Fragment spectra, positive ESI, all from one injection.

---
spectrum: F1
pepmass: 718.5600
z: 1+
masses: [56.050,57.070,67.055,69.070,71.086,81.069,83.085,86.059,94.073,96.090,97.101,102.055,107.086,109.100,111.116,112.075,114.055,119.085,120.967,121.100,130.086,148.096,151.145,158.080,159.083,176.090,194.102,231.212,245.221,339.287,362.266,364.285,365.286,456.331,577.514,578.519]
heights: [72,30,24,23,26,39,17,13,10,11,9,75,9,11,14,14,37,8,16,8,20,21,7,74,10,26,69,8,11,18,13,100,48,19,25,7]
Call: Low-mass fragments fit 130.086 C6H12NO2+, 119.085 C9H11+, 114.055 C5H8NO2+, 107.086 C8H11+, 102.055 C4H8NO2+, 97.101 C7H13+, 83.085 C6H11+, 71.086 C5H11+, 69.070 C5H9+, 57.070 C4H9+, 56.050 C3H6N+. Retention 16.6 min.

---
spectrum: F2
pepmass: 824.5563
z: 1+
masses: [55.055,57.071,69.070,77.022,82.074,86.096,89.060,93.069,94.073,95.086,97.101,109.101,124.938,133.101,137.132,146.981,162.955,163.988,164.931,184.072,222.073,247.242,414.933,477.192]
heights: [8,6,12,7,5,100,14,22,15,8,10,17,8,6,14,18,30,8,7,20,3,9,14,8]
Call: Low-mass fragments fit 137.132 C10H17+, 133.101 C10H13+, 97.101 C7H13+, 89.060 C4H9O2+, 86.096 C5H12N+, 69.070 C5H9+. Retention 16.6 min.

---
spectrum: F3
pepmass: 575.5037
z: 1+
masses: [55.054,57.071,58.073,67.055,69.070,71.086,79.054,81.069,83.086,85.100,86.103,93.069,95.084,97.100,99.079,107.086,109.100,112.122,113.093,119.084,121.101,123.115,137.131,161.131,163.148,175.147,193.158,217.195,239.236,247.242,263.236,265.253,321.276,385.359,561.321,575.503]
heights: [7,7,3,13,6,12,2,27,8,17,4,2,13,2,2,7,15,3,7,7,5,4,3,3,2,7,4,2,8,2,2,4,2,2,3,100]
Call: Tentative composition C37H67O4+. Retention 16.6 min.

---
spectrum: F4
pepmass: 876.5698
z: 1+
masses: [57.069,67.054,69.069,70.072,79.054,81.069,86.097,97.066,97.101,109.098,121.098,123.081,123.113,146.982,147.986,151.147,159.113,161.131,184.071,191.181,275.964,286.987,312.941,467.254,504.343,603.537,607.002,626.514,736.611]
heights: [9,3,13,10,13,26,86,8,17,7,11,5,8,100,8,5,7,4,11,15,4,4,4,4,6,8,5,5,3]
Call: Low-mass fragments fit 97.101 C7H13+, 86.097 C5H12N+, 81.069 C6H9+, 79.054 C6H7+. Retention 16.6 min.

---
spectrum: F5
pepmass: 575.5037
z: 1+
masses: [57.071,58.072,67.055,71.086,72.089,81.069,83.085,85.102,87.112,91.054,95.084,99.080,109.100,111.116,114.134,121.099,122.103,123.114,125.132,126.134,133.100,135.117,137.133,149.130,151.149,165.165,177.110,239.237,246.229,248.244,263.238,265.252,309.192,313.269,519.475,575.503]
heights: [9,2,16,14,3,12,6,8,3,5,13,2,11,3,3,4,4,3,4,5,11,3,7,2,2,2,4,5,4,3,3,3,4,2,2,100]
ion: ["C4H9+",null,"C5H7+","C5H11+",null,"C6H9+","C6H11+","C6H13+",null,"C7H7+",null,"C6H11O+",null,null,null,null,null,null,"C9H17+",null,null,"C10H15+","C10H17+",null,"C11H19+",null,null,"C16H31O+",null,null,"C18H31O+","C18H33O+",null,null,"C34H63O3+ (loss of C3H4O)","C37H67O4+ (precursor)"]
Call: Composition C37H67O4+; not identified further. A better scan would help confirm this. Confidence 0.97. Retention 16.6 min.

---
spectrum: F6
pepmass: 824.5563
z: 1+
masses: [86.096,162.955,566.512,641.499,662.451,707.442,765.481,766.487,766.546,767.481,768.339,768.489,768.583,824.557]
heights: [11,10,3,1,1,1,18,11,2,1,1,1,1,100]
ion: ["C5H12N+","C2H5KO4P+",null,null,"C33H70KNO7P+ (loss of C11H14O)","C38H69KO7P+ (loss of C6H15NO)","C41H75KO8P+ (loss of C3H9N)",null,null,null,null,null,null,"C44H84KNO8P+ (precursor)"]
Call: Tentatively the lipid PC 36:2 (C44H84NO8P, [M+K]+). Confidence 0.57. Retention 16.6 min.

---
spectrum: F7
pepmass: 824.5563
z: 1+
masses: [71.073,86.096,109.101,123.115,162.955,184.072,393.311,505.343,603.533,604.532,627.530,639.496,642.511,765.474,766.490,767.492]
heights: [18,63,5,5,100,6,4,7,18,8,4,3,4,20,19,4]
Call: Low-mass fragments fit 109.101 C8H13+, 86.096 C5H12N+. Retention 16.6 min.

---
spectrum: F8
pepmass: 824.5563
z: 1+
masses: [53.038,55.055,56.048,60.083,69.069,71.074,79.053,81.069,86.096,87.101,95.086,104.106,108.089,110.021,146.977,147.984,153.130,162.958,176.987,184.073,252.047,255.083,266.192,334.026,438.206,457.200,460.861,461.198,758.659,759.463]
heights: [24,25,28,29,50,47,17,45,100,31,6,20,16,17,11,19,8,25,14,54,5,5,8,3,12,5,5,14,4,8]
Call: Low-mass fragments fit 86.096 C5H12N+, 69.069 C5H9+, 55.055 C4H7+. Retention 16.6 min.

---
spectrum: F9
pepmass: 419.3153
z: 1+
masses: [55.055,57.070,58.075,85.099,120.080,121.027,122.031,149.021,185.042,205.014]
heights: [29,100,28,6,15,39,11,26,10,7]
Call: Low-mass fragments fit 57.070 C4H9+, 55.055 C4H7+. Retention 16.6 min.

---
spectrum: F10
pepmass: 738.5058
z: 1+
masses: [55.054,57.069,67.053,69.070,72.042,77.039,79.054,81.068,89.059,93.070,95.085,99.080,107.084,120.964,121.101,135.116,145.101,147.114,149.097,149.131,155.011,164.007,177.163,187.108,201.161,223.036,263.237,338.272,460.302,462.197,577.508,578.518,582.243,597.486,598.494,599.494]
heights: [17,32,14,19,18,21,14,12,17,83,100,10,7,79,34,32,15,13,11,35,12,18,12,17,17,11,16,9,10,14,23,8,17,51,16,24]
ion: ["C4H7+",null,null,"C5H9+",null,"C6H5+","C6H7+",null,null,"C7H9+","C7H11+","C6H11O+",null,null,"C9H13+","C10H15+","C11H13+",null,"C10H13O+",null,null,null,null,null,null,null,"C18H31O+",null,null,null,null,null,null,null,null,null]
Call: Likely formula C39H74NO8P ([M+Na]+, ion C39H74NNaO8P+). Likely class: Glycerophospholipids. Confidence 0.75. Retention 16.7 min.

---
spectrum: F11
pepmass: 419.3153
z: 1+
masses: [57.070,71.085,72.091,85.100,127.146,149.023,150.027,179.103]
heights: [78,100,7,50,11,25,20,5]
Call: Low-mass fragments fit 71.085 C5H11+, 57.070 C4H9+. Retention 16.7 min.

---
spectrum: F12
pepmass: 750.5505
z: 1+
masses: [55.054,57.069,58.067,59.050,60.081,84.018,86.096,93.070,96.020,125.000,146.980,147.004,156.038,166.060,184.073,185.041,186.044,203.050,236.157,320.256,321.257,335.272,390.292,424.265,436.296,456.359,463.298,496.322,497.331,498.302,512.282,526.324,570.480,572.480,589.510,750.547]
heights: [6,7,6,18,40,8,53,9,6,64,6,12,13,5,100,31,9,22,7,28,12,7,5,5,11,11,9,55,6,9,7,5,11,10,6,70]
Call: Low-mass fragments fit 93.070 C7H9+, 86.096 C5H12N+, 60.081 C3H10N+, 55.054 C4H7+. Retention 16.7 min.

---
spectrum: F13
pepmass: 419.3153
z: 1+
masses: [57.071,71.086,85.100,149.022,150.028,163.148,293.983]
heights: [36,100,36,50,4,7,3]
ion: ["C4H9+","C5H11+",null,"C8H5O3+",null,"C12H19+",null]
Call: Likely formula C26H42O4 ([M+H]+, ion C26H43O4+). Likely class: Benzene and substituted derivatives. A better scan would help confirm this. Confidence 0.85. Retention 16.7 min.
Possible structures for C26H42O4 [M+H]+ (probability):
  Diisononyl phthalate, CC(C)CCCCCCOC(=O)c1ccccc1C(=O)OCCCCCCC(C)C, p=0.05
  Octyl decyl phthalate, CCCCCCCCCCOC(=O)c1ccccc1C(=O)OCCCCCCCC, p=0.04
  bis(2,3-dimethylheptan-2-yl) benzene-1,2-dicarboxylate, CCCCC(C)C(C)(C)OC(=O)c1ccccc1C(=O)OC(C)(C)C(C)CCCC, p=0.03
  Dinonyl phthalate, CCCCCCCCCOC(=O)c1ccccc1C(=O)OCCCCCCCCC, p=0.03
  not listed, p=0.85

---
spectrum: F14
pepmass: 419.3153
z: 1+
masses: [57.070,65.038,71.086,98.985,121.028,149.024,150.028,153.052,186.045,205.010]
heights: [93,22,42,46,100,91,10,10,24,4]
ion: ["C4H9+","C5H5+","C5H11+",null,"C7H5O2+","C8H5O3+",null,null,null,null]
Call: [M+H]+ of C26H42O4; a weak lead is Diisononyl phthalate, CC(C)CCCCCCOC(=O)c1ccccc1C(=O)OCCCCCCC(C)C or something close to it. Likely class: Benzene and substituted derivatives. Confidence 0.58. Retention 16.7 min.
Possible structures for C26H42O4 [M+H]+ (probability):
  Diisononyl phthalate, CC(C)CCCCCCOC(=O)c1ccccc1C(=O)OCCCCCCC(C)C, p=0.58
  CC(C)CCCCCCCOC(=O)c1ccccc1C(=O)OCCCCCC(C)C, p=0.06
  Dinonyl phthalate, CCCCCCCCCOC(=O)c1ccccc1C(=O)OCCCCCCCCC, p=0.05
  Bis(3,5,5-trimethylhexyl) phthalate, CC(CCOC(=O)c1ccccc1C(=O)OCCC(C)CC(C)(C)C)CC(C)(C)C, p=0.05
  CC(C)CCCCCCCCOC(=O)c1ccccc1C(=O)OCCCCC(C)C, p=0.04
  not listed, p=0.22

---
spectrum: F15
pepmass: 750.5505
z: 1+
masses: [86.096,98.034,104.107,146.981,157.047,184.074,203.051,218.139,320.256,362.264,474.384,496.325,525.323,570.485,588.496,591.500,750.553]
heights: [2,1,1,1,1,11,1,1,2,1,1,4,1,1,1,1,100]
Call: Low-mass fragments fit 104.107 C5H14NO+, 98.034 C3H4N3O+, 86.096 C5H12N+. Retention 16.7 min.

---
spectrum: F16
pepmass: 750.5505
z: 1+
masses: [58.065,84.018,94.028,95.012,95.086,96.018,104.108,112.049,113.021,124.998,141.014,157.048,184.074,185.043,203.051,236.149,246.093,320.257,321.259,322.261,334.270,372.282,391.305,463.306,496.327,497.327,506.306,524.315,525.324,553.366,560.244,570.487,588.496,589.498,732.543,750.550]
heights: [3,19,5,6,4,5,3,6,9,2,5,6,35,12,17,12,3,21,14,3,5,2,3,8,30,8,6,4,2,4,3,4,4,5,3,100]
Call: Precursor loses C6H10O5 to 588.496, C6H12O6 to 570.487. Low-mass fragments fit 95.086 C7H11+, 58.065 C3H8N+. Retention 16.7 min.

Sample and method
Organism or sample type: Tolypocladium inflatum
Mass spectrometer: 6545 Q-TOF LC/MS
Preparation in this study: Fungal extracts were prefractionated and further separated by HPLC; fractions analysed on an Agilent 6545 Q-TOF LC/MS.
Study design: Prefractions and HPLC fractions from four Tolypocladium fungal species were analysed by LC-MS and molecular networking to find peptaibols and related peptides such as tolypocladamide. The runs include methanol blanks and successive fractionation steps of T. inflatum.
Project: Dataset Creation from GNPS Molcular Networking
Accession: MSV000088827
